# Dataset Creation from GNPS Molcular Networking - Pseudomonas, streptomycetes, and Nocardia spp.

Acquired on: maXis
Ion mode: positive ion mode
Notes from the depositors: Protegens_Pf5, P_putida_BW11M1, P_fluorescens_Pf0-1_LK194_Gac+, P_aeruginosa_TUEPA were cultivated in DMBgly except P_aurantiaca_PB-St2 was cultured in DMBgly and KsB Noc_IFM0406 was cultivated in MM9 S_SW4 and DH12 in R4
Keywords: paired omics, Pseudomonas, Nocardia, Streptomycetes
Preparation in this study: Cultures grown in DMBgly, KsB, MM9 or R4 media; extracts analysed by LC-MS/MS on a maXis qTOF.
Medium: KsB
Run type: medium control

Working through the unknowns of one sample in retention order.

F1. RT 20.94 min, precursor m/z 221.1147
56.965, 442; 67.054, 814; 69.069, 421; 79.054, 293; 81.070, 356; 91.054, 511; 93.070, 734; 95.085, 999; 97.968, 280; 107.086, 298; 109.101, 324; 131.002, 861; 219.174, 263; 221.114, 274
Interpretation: By mass alone: 109.101 C8H13+, 107.086 C8H11+, 95.085 C7H11+, 93.070 C7H9+, 91.054 C7H7+, 81.070 C6H9+, 79.054 C6H7+, 67.054 C5H7+. Commonly read as 91.054 (benzyl or tropylium), though other structures fit.

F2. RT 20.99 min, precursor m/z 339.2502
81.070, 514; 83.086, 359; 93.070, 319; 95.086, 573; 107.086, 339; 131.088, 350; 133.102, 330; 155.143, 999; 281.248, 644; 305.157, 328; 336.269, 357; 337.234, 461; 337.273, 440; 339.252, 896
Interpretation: [M+Na]+ of C18H36O4; probably 9,10-Dihydroxystearic acid, CCCCCCCCC(O)C(O)CCCCCCCC(=O)O or a near isomer. (p = 0.76).
Chance of each structure for C18H36O4 [M+Na]+: 9,10-Dihydroxystearic acid, CCCCCCCCC(O)C(O)CCCCCCCC(=O)O 0.14; not listed 0.86
Peaks: 81.070 C6H9+; 83.086 C6H11+; 93.070 C7H9+; 95.086 C7H11+; 107.086 C8H11+; 133.102 C10H13+; 155.143 C10H19O+; 281.248 C18H33O2+; 339.252 precursor

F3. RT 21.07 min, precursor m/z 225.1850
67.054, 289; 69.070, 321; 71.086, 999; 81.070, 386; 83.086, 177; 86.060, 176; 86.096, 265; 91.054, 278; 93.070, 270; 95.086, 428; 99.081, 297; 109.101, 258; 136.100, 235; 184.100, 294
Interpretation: By mass alone: 109.101 C8H13+, 99.081 C6H11O+, 95.086 C7H11+, 93.070 C7H9+, 83.086 C6H11+, 81.070 C6H9+, 71.086 C5H11+, 69.070 C5H9+, 67.054 C5H7+.

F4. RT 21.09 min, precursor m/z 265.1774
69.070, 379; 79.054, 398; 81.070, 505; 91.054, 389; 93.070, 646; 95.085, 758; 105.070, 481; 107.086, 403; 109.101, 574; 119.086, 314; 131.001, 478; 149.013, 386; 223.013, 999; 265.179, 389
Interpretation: By mass alone: 109.101 C8H13+, 95.085 C7H11+, 81.070 C6H9+, 69.070 C5H9+.

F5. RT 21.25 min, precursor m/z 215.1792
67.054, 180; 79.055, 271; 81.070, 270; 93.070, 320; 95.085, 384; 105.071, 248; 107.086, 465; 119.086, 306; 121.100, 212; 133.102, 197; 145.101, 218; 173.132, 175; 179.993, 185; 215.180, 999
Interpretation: Neutral losses: C3H6 to 173.132. By mass alone: 173.132 C13H17+, 145.101 C11H13+, 133.102 C10H13+, 119.086 C9H11+, 107.086 C8H11+, 105.071 C8H9+, 95.085 C7H11+, 93.070 C7H9+, 81.070 C6H9+, 79.055 C6H7+, 67.054 C5H7+.

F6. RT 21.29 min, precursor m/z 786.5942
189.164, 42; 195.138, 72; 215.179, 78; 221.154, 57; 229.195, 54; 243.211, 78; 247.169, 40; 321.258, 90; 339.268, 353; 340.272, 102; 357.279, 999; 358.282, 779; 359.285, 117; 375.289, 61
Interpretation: Ion formula C48H81O8+; adduct and structure open. The selected precursor is its M+1 isotope peak. (p = 0.95)

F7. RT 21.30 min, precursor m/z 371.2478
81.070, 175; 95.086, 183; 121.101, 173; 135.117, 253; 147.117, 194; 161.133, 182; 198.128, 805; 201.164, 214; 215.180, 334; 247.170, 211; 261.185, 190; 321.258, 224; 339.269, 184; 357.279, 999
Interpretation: By mass alone: 161.133 C12H17+, 147.117 C11H15+, 135.117 C10H15+, 121.101 C9H13+, 95.086 C7H11+, 81.070 C6H9+.

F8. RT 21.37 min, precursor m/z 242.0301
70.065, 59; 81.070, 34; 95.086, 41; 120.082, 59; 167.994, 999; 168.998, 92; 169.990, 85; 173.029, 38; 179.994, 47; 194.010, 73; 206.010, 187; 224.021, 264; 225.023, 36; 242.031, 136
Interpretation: Tentatively 3-(1,3-benzothiazol-2-ylsulfanyl)propane-1,2-diol, OCC(O)CSc1nc2ccccc2s1 (C10H11NO2S2, [M+H]+). (p = 0.66).
Chance of each structure for C10H11NO2S2 [M+H]+: 3-(1,3-benzothiazol-2-ylsulfanyl)propane-1,2-diol, OCC(O)CSc1nc2ccccc2s1 0.66; not listed 0.34
Peaks: 70.065 C4H8N+; 95.086 C7H11+; 120.082 C8H10N+; 167.994 C7H6NS2+; 179.994 C8H6NS2+; 194.010 C9H8NS2+; 206.010 C10H8NS2+; 224.021 C10H10NOS2+; 242.031 precursor

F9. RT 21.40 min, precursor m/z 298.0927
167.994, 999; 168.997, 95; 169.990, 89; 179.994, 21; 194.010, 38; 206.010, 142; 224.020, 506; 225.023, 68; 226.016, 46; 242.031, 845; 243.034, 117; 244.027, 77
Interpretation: Ranked ion formulas (unconfirmed): C13H16NO7+ (56% of fragment height). The first would be C13H15NO7 as [M+H]+. Under C13H16NO7+: peaks explained: 242.031 C9H8NO7+, 224.020 C9H6NO6+. Neutral losses: C4H8 to 242.031.

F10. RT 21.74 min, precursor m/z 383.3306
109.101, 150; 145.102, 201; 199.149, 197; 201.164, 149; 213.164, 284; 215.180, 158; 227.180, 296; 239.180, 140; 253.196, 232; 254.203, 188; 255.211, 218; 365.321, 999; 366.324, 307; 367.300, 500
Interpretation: C27H43O+; most likely C27H46O3 as [M+H-2H2O]+. No structure assigned. Likely class: Steroids and steroid derivatives. (p = 0.89).
Peaks: 109.101 C8H13+; 145.102 C11H13+; 199.149 C15H19+; 201.164 C15H21+; 213.164 C16H21+; 215.180 C16H23+; 227.180 C17H23+; 239.180 C18H23+; 253.196 C19H25+; 254.203 C19H26+•; 255.211 C19H27+; 365.321 C27H41+; 367.300 C26H39O+

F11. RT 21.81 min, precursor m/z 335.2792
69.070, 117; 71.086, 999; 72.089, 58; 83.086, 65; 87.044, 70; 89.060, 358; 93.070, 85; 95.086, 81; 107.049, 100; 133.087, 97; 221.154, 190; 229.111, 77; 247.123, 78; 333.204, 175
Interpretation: Tentative composition C18H39O5+. (p = 0.55).
Chance of each structure for C18H38O5 [M+H]+: 2-[2-[2-(2-decoxyethoxy)ethoxy]ethoxy]ethanol, CCCCCCCCCCOCCOCCOCCOCCO 0.22; not listed 0.78
Peaks: 69.070 C5H9+; 71.086 C5H11+; 83.086 C6H11+; 87.044 C4H7O2+; 93.070 C7H9+; 95.086 C7H11+; 107.049 C7H7O+

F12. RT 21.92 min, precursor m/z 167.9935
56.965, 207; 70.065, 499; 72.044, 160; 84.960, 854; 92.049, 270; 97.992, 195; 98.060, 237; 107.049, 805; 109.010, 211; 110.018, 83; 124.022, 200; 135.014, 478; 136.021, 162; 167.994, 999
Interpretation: Ion formula C7H6NS2+; adduct and structure open. Some main peaks are unassigned, so the spectrum may be mixed.

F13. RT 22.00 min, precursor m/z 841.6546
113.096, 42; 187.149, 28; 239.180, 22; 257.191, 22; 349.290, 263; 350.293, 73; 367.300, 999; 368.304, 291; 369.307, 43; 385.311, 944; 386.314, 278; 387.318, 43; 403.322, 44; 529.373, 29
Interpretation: Tentative composition C52H89O8+. (p = 0.75).
Chance of each structure for C26H44O4 [2M+H]+: CCC(=O)CCC(C)C1CCC2C3C(O)CC4CC(O)CCC4(C)C3CC(O)C12C 0.30; not listed 0.70
Peaks: 113.096 C7H13O+; 349.290 C26H37+; 367.300 C26H39O+; 385.311 C26H41O2+; 403.322 C26H43O3+

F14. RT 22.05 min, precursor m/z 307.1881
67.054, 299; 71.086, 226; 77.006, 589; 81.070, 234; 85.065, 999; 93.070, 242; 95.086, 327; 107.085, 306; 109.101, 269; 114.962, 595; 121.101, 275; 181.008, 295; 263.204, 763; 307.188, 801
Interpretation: Tentative composition C16H28NaO4+. This ion alone may not settle the call. (p = 0.57).
Peaks: 67.054 C5H7+; 71.086 C5H11+; 81.070 C6H9+; 85.065 C5H9O+; 93.070 C7H9+; 95.086 C7H11+; 107.085 C8H11+; 109.101 C8H13+; 121.101 C9H13+; 307.188 precursor

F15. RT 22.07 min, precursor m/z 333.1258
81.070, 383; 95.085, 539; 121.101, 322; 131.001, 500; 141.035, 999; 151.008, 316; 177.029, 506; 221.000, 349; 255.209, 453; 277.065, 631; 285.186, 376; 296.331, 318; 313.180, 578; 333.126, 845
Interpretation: Neutral losses: C4H8 to 277.065. By mass alone: 121.101 C9H13+, 95.085 C7H11+, 81.070 C6H9+.

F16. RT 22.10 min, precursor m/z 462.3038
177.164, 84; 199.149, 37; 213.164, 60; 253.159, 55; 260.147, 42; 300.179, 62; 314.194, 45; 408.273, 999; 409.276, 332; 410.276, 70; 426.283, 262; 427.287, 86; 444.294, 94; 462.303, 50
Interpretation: Tentative composition C27H44NO3S+. This spectrum alone may not be enough to confirm it. (p = 0.59).
Peaks: 177.164 C13H21+; 213.164 C16H21+; 253.159 C18H21O+; 260.147 C16H22NS+; 300.179 C19H26NS+; 314.194 C20H28NS+; 408.273 C27H38NS+; 426.283 C27H40NOS+; 444.294 C27H42NO2S+; 462.303 precursor

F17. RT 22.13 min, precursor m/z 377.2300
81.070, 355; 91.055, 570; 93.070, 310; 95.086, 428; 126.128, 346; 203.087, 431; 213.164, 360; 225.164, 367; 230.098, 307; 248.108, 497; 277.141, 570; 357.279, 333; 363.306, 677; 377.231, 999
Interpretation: By mass alone: 126.128 C8H16N+, 95.086 C7H11+, 93.070 C7H9+, 91.055 C7H7+, 81.070 C6H9+. Commonly read as 91.055 (benzyl or tropylium), though other structures fit.

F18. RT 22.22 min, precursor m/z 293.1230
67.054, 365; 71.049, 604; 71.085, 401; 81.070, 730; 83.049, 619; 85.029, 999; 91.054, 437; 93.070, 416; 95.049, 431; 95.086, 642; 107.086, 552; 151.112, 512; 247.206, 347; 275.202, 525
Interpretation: Tentative composition C12H21O8+. This spectrum alone may not be enough to confirm it. (p = 0.54).
Peaks: 67.054 C5H7+; 71.049 C4H7O+; 71.085 C5H11+; 81.070 C6H9+; 83.049 C5H7O+; 85.029 C4H5O2+; 91.054 C7H7+; 93.070 C7H9+; 95.049 C6H7O+; 95.086 C7H11+; 107.086 C8H11+; 151.112 C10H15O+

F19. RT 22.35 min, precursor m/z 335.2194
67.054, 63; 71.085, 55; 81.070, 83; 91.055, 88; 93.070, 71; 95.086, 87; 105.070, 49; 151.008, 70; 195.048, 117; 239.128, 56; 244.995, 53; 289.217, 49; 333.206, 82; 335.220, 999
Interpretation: By mass alone: 105.070 C8H9+, 95.086 C7H11+, 93.070 C7H9+, 91.055 C7H7+, 81.070 C6H9+, 71.085 C5H11+, 67.054 C5H7+. Commonly read as 91.055 (benzyl or tropylium), though other structures fit.

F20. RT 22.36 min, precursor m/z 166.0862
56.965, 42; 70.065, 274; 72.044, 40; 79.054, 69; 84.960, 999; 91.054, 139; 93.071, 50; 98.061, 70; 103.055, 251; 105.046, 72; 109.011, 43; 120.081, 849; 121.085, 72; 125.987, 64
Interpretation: Ion formula C9H12NO2+; adduct and structure open. Possibly formed in the source. (p = 1.00).
Peaks: 70.065 C4H8N+; 72.044 C3H6NO+; 79.054 C6H7+; 91.054 C7H7+; 93.071 C7H9+; 98.061 C5H8NO+; 103.055 C8H7+; 120.081 C8H10N+

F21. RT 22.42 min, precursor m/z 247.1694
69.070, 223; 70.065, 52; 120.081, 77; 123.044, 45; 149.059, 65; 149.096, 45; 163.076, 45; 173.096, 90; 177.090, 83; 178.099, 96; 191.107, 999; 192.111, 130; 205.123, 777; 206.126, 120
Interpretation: C16H23O2+; most likely C16H22O2 as [M+H]+. No structure assigned. (p = 0.85).
Chance of each structure for C16H22O2 [M+H]+: C=CC(C)(C)C1=CC(=O)C(CCC(C)C)=CC1=O (in silico) 0.13; not listed 0.87
Peaks: 69.070 C5H9+; 123.044 C7H7O2+; 149.059 C9H9O2+; 149.096 C10H13O+; 163.076 C10H11O2+; 173.096 C12H13O+; 177.090 C11H13O2+; 191.107 C12H15O2+; 205.123 C13H17O2+

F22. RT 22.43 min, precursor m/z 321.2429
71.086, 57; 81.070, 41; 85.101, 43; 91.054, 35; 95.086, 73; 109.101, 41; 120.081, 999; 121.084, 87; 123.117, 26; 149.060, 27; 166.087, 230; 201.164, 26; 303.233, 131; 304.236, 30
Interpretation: Neutral losses: H2O to 303.233. By mass alone: 120.081 C8H10N+, 95.086 C7H11+, 71.086 C5H11+. Commonly read as 120.081 (phenylalanine immonium), though other structures fit.

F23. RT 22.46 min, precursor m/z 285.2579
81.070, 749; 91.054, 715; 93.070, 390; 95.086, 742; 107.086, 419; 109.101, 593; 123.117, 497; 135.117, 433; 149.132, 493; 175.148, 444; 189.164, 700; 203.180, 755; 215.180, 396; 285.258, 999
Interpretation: By mass alone: 149.132 C11H17+, 135.117 C10H15+, 123.117 C9H15+, 109.101 C8H13+, 107.086 C8H11+, 95.086 C7H11+, 93.070 C7H9+, 91.054 C7H7+, 81.070 C6H9+. Commonly read as 91.054 (benzyl or tropylium), though other structures fit.

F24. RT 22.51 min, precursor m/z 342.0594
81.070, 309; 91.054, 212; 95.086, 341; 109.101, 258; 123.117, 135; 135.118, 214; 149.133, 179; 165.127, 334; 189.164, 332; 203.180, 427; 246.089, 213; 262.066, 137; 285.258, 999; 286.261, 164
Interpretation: By mass alone: 135.118 C10H15+, 123.117 C9H15+, 109.101 C8H13+, 95.086 C7H11+, 91.054 C7H7+, 81.070 C6H9+. Commonly read as 91.054 (benzyl or tropylium), though other structures fit.

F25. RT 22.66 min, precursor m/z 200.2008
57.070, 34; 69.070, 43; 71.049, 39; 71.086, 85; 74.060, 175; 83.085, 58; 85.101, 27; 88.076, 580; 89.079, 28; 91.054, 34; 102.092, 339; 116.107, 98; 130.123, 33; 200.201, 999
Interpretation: [M+H]+ of C12H25NO; probably Dodecanamide, CCCCCCCCCCCC(N)=O or a near isomer. Likely class: Fatty Acyls. (p = 0.80).
Chance of each structure for C12H25NO [M+H]+: Dodecanamide, CCCCCCCCCCCC(N)=O 0.80; not listed 0.20
Peaks: 57.070 C4H9+; 69.070 C5H9+; 71.049 C4H7O+; 71.086 C5H11+; 74.060 C3H8NO+; 83.085 C6H11+; 85.101 C6H13+; 88.076 C4H10NO+; 102.092 C5H12NO+; 116.107 C6H14NO+; 130.123 C7H16NO+; 200.201 precursor

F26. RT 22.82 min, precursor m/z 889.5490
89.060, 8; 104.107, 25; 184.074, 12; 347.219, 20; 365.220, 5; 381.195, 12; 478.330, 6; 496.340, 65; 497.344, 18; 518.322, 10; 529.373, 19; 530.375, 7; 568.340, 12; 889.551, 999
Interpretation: By mass alone: 104.107 C5H14NO+, 89.060 C4H9O2+. Commonly read as 104.107 (choline), though other structures fit.

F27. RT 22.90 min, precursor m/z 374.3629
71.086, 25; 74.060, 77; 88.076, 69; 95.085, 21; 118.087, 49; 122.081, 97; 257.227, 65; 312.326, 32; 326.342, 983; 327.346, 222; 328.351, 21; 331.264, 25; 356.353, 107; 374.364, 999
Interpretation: Tentatively N,N-bis(2-hydroxyethyl)octadecan-1-amine oxide, CCCCCCCCCCCCCCCCCC[N+]([O-])(CCO)CCO or a related isomer (C22H47NO3, [M+H]+). (p = 0.63).
Chance of each structure for C22H47NO3 [M+H]+: N,N-bis(2-hydroxyethyl)octadecan-1-amine oxide, CCCCCCCCCCCCCCCCCC[N+]([O-])(CCO)CCO 0.63; not listed 0.37
Peaks: 74.060 C3H8NO+; 88.076 C4H10NO+; 118.087 C5H12NO2+; 122.081 C4H12NO3+; 326.342 C21H44NO+; 356.353 C22H46NO2+; 374.364 precursor

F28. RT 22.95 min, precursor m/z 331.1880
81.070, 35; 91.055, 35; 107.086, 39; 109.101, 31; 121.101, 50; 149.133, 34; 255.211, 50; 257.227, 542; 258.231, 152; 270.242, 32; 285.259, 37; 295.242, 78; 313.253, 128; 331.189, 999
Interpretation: By mass alone: 149.133 C11H17+, 121.101 C9H13+, 109.101 C8H13+, 107.086 C8H11+, 91.055 C7H7+, 81.070 C6H9+.

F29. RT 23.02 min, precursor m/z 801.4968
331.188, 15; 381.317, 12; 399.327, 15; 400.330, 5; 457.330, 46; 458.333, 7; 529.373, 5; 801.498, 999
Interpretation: C40H74NaO14+; most likely C40H74O14 as [M+Na]+. No structure assigned. This ion alone may not settle the call. (p = 0.83).
Peaks: 331.188 C18H28NaO4+; 381.317 C27H41O+; 399.327 C27H43O2+; 457.330 C27H46NaO4+; 801.498 precursor
